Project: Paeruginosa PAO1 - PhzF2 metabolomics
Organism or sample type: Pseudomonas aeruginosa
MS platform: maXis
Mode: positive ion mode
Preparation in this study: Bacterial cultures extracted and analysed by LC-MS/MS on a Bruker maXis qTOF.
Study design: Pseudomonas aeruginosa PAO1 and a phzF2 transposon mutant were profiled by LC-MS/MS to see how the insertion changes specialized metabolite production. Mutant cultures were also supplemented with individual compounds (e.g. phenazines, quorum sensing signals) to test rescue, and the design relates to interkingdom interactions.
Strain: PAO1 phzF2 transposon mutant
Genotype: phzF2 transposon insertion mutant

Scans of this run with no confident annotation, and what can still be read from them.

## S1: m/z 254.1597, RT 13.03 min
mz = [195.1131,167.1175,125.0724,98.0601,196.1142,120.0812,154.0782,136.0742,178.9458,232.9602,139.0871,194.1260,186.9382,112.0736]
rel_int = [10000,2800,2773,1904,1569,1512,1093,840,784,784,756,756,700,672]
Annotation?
Fragments with one fitting formula: 120.0812 C8H10N+. No formula scored well. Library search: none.

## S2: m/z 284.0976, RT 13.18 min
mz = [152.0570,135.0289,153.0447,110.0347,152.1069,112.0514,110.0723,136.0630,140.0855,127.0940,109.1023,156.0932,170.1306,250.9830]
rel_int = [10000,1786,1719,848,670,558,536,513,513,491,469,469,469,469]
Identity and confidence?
Likely formula C10H13N5O5 ([M+H]+, ion C10H14N5O5+). Likely class: Purine nucleosides. This scan alone may not settle the call.
Possible structures for C10H13N5O5 [M+H]+ (probability): Guanosine, Nc1nc2c(ncn2C2OC(CO)C(O)C2O)c(=O)[nH]1 (0.35) | something else (0.65)
Peak assignments: 110.0347 = C4H4N3O+ (loss of C6H10N2O4) | 110.0723 = C5H8N3+ (loss of C5H6N2O5) | 112.0514 = C4H6N3O+ (loss of C6H8N2O4) | 152.0570 = C5H6N5O+ (loss of C5H8O4)

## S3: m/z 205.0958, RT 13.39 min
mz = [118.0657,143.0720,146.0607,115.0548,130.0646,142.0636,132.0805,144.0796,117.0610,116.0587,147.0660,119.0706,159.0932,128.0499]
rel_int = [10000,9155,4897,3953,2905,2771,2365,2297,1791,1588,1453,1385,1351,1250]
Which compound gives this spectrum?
Likely Tryptophan, NC(Cc1c[nH]c2ccccc12)C(=O)O (C11H12N2O2, [M+H]+). Likely class: Indoles and derivatives.
Possible structures for C11H12N2O2 [M+H]+ (probability): Tryptophan, NC(Cc1c[nH]c2ccccc12)C(=O)O (0.71) | something else (0.29)
Peak assignments: 115.0548 = C9H7+ (loss of C2H6N2O2) | 118.0657 = C8H8N+ (loss of C3H5NO2) | 128.0499 = C9H6N+ (loss of C2H7NO2) | 130.0646 = C9H8N+ indolylmethyl (quinolinium) | 132.0805 = C9H10N+ (loss of C2H3NO2) | 144.0796 = C10H10N+ (loss of CH3NO2) | 146.0607 = C9H8NO+ (loss of C2H5NO) | 159.0932 = C10H11N2+ tryptophan immonium

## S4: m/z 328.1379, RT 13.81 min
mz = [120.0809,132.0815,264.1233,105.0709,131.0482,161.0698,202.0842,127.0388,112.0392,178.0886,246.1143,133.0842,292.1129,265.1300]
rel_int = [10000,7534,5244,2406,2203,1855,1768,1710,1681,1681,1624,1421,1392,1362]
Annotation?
Tentative composition C15H22NO7+. This scan alone may not settle the call.
Peak assignments: 105.0709 = C8H9+ | 112.0392 = C5H6NO2+ | 120.0809 = C8H10N+ | 127.0388 = C6H7O3+ | 131.0482 = C9H7O+ (loss of C6H15NO6) | 132.0815 = C9H10N+ (loss of C6H12O7) | 246.1143 = C14H16NO3+ (loss of CH6O4) | 264.1233 = C14H18NO4+ (loss of CH2O2 + H2O)

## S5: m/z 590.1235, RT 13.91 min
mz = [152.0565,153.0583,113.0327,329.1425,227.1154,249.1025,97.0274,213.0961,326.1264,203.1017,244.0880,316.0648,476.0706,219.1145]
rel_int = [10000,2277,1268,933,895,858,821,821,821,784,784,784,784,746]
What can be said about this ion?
Tentative composition C19H25N7O13P+.
Possible structures for C19H24N7O13P [M+H]+ (probability): N=c1nc(O)c2ncn(C3OC(COP(=O)(O)OC4C(O)C(CO)OC4n4ccc(O)nc4=O)C(O)C3O)c2[nH]1 (0.15) | Nc1nc2c(ncn2C2OC(CO)C(OP(=O)(O)OCC3OC(n4ccc(=O)[nH]c4=O)C(O)C3O)C2O)c(=O)[nH]1 (0.06) | Nc1nc2c(ncn2C2OC(COP(=O)(O)OC3C(CO)OC(n4ccc(=O)[nH]c4=O)C3O)C(O)C2O)c(=O)[nH]1 (0.05) | something else (0.74)
Peak assignments: 97.0274 = C5H5O2+

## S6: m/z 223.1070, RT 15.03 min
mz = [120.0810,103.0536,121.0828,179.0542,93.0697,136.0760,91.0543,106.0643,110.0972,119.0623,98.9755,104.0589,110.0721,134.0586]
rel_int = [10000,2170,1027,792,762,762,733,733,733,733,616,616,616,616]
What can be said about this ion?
Tentative composition C11H15N2O3+. Likely class: Carboxylic acids and derivatives.
Peak assignments: 91.0543 = C7H7+ (loss of C4H8N2O3) | 93.0697 = C7H9+ (loss of C4H6N2O3) | 103.0536 = C8H7+ (loss of C3H8N2O3) | 106.0643 = C7H8N+ (loss of C4H7NO3) | 110.0972 = C7H12N+ (loss of C4H3NO3) | 120.0810 = C8H10N+ (loss of C3H5NO3) | 134.0586 = C8H8NO+ (loss of C3H7NO2) | 136.0760 = C8H10NO+ (loss of C3H5NO2)

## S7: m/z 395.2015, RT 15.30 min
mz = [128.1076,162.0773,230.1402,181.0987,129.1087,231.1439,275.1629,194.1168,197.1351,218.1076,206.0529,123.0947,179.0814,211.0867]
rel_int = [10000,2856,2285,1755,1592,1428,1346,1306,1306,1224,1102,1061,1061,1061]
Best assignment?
No formula scored well. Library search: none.

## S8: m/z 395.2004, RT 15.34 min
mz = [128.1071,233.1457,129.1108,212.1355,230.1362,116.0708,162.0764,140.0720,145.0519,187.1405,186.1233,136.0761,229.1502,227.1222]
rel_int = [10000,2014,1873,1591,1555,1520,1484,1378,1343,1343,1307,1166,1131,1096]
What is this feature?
Precursor loses C6H10O5 to 233.1457. Fragments with one fitting formula: 140.0720 C7H10NO2+, 116.0708 C5H10NO2+. No formula scored well. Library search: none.

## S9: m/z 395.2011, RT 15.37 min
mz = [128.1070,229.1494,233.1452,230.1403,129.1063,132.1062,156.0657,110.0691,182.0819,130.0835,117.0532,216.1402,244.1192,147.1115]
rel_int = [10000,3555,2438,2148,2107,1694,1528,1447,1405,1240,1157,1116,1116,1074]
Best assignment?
Precursor loses C6H10O5 to 233.1452. Fragments with one fitting formula: 147.1115 C6H15N2O2+, 117.0532 C5H9O3+. No formula scored well. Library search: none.

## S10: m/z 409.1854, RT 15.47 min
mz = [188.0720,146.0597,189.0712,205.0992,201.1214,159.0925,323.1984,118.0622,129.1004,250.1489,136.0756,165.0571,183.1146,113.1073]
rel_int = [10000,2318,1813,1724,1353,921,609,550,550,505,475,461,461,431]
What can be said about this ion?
Likely formula C22H24N4O4 ([M+H]+, ion C22H25N4O4+). This scan alone may not settle the call.
Peak assignments: 113.1073 = C6H13N2+ | 118.0622 = C3H8N3O2+ | 136.0756 = C8H10NO+ | 146.0597 = C9H8NO+ | 159.0925 = C10H11N2+ | 183.1146 = C9H15N2O2+ | 188.0720 = C11H10NO2+ | 189.0712 = C15H9+ | 205.0992 = C11H13N2O2+

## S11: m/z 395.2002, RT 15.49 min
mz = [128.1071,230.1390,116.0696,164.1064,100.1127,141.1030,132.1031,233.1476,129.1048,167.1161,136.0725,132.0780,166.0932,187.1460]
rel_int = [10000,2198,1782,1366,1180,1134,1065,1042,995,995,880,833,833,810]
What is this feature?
Precursor loses C6H10O5 to 233.1476. Fragments with one fitting formula: 116.0696 C5H10NO2+, 100.1127 C6H14N+. Formula candidates: C23H27N2O4+ (score 0.26, explains 83%). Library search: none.

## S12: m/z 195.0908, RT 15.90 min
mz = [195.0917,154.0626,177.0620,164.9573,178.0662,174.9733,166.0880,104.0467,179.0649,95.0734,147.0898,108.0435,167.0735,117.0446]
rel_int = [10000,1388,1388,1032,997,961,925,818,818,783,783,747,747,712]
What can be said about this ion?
Tentative composition C13H11N2+. This scan alone may not settle the call.

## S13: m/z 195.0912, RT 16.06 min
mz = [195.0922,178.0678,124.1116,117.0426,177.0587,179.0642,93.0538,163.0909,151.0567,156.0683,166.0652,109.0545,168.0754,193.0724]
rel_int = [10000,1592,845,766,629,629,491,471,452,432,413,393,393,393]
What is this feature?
Precursor loses C6H6 to 117.0426. No formula scored well. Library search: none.

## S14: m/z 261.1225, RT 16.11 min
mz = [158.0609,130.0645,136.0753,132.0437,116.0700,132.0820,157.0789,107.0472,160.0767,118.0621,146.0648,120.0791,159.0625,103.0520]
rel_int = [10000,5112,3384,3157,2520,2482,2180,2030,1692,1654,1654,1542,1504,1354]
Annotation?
Likely formula C14H16N2O3 ([M+H]+, ion C14H17N2O3+). This scan alone may not settle the call.
Peak assignments: 116.0700 = C5H10NO2+ (loss of C9H7NO) | 130.0645 = C9H8N+ (loss of C5H9NO3) | 132.0437 = C8H6NO+ (loss of C6H11NO2) | 132.0820 = C9H10N+ (loss of C5H7NO3) | 136.0753 = C8H10NO+ (loss of C6H7NO2) | 158.0609 = C10H8NO+ (loss of C4H9NO2) | 160.0767 = C10H10NO+ (loss of C4H7NO2)

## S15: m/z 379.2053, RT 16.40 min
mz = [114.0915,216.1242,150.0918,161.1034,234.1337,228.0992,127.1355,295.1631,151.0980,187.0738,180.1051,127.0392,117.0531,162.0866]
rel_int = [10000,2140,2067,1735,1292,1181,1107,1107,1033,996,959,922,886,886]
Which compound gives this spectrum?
Fragments with one fitting formula: 117.0531 C5H9O3+. No formula scored well. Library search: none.
